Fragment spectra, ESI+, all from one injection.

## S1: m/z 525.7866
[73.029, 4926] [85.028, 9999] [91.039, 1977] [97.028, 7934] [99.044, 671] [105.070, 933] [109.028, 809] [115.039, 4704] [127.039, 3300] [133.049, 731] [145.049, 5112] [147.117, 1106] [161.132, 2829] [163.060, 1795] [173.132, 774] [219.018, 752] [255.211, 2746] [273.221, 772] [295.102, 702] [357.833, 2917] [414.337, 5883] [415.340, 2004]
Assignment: Low-mass fragments fit 173.132 C13H17+, 161.132 C12H17+, 147.117 C11H15+, 127.039 C6H7O3+, 115.039 C5H7O3+, 105.070 C8H9+, 99.044 C5H7O2+, 97.028 C5H5O2+, 91.039 C3H7O3+, 85.028 C4H5O2+, 73.029 C3H5O2+. Formula: undetermined. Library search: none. It comes off at 504 s.

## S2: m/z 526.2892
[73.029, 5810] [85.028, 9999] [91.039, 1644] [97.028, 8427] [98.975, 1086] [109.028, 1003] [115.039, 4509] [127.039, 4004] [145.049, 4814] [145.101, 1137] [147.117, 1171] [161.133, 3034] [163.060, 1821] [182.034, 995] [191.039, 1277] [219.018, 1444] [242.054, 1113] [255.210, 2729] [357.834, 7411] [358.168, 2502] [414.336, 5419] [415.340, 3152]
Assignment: Low-mass fragments fit 161.133 C12H17+, 147.117 C11H15+, 145.101 C11H13+, 127.039 C6H7O3+, 115.039 C5H7O3+, 109.028 C6H5O2+, 97.028 C5H5O2+, 91.039 C3H7O3+, 85.028 C4H5O2+, 73.029 C3H5O2+. Formula: undetermined. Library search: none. It comes off at 505 s.

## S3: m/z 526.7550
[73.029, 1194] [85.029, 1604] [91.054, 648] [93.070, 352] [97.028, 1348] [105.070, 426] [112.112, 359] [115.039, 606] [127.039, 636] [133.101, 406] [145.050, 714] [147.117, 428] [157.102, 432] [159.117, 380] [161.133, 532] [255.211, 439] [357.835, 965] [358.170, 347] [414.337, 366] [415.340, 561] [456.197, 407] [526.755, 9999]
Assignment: Low-mass fragments fit 161.133 C12H17+, 159.117 C12H15+, 157.102 C12H13+, 147.117 C11H15+, 133.101 C10H13+, 127.039 C6H7O3+, 115.039 C5H7O3+, 112.112 C7H14N+, 105.070 C8H9+, 97.028 C5H5O2+, 93.070 C7H9+, 91.054 C7H7+, 85.029 C4H5O2+, 73.029 C3H5O2+. Often a marker: 91.054 (benzyl or tropylium); isomers are possible. Formula: undetermined. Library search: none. It comes off at 506 s.

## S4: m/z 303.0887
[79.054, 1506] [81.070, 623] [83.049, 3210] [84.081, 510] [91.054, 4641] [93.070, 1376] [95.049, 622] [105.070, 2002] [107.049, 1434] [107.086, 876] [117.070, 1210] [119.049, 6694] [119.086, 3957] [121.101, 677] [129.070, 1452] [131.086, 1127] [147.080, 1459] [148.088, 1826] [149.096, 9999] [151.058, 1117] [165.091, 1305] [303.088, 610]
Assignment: Tentative formulas, best first: C13H19O6S+ 0.79; C16H16ClN2O2+ 0.18. If right, neutral C13H18O6S, [M+H]+. If C13H19O6S+: peaks explained: 165.091 C10H13O2+, 151.058 C9H11S+, 149.096 C10H13O+, 147.080 C10H11O+, 131.086 C10H11+, 129.070 C10H9+, 121.101 C9H13+, 119.086 C9H11+, 119.049 C8H7O+, 117.070 C9H9+, 107.086 C8H11+, 107.049 C7H7O+, 105.070 C8H9+, 95.049 C6H7O+, 93.070 C7H9+, 91.054 C7H7+, 83.049 C5H7O+, 81.070 C6H9+, 79.054 C6H7+. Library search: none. It comes off at 508 s.

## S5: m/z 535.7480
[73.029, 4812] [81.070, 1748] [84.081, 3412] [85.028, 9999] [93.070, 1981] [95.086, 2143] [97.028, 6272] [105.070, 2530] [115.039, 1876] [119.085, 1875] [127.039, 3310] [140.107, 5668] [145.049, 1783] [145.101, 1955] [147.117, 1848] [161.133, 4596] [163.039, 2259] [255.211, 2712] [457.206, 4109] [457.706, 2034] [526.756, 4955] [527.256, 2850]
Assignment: Low-mass fragments fit 161.133 C12H17+, 147.117 C11H15+, 145.101 C11H13+, 140.107 C8H14NO+, 127.039 C6H7O3+, 119.085 C9H11+, 115.039 C5H7O3+, 105.070 C8H9+, 97.028 C5H5O2+, 95.086 C7H11+, 93.070 C7H9+, 85.028 C4H5O2+, 84.081 C5H10N+, 81.070 C6H9+, 73.029 C3H5O2+. Often a marker: 84.081 (lysine or pipecolate immonium); isomers are possible. Formula: undetermined. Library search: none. It comes off at 508 s.

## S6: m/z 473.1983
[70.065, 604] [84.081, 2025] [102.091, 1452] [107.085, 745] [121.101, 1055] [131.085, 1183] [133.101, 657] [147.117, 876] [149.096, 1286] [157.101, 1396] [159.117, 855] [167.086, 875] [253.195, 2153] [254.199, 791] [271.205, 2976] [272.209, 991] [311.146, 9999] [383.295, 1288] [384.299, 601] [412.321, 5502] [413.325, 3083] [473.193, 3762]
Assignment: Mass differences fit C6H10O5 to 311.146. Low-mass fragments fit 159.117 C12H15+, 157.101 C12H13+, 149.096 C10H13O+, 147.117 C11H15+, 133.101 C10H13+, 131.085 C10H11+, 121.101 C9H13+, 107.085 C8H11+, 102.091 C5H12NO+, 84.081 C5H10N+, 70.065 C4H8N+. Often a marker: 84.081 (lysine or pipecolate immonium); isomers are possible. Formula: undetermined. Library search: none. It comes off at 509 s.

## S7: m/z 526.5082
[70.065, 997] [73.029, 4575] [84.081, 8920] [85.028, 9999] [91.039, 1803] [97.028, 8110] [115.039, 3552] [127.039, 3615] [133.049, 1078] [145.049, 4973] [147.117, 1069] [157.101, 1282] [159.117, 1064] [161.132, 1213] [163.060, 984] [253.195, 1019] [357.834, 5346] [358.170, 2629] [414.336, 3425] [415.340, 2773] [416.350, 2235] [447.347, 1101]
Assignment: Low-mass fragments fit 161.132 C12H17+, 159.117 C12H15+, 157.101 C12H13+, 147.117 C11H15+, 127.039 C6H7O3+, 115.039 C5H7O3+, 97.028 C5H5O2+, 91.039 C3H7O3+, 85.028 C4H5O2+, 84.081 C5H10N+, 73.029 C3H5O2+, 70.065 C4H8N+. Often a marker: 84.081 (lysine or pipecolate immonium); isomers are possible. Formula: undetermined. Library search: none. It comes off at 511 s.

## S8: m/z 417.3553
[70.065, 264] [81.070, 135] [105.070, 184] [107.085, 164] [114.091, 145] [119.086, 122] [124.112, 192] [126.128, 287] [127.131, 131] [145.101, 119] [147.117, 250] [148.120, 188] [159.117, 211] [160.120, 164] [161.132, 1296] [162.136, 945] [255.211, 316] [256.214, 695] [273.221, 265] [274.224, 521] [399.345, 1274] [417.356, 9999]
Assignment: Ion formula C27H46NO2+; adduct and structure open. The selected precursor is its M+1 isotope peak. It comes off at 512 s.

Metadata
Source: Solanum lycopersicum
Acquired on: Q Exactive
Extract: methanol-water (1:1)
Material: Seedling
Method: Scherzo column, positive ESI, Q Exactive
Time: 1 days post planting
Study: Tomato Endophyte Positive Mode
Keywords: Tomato, Endophyte
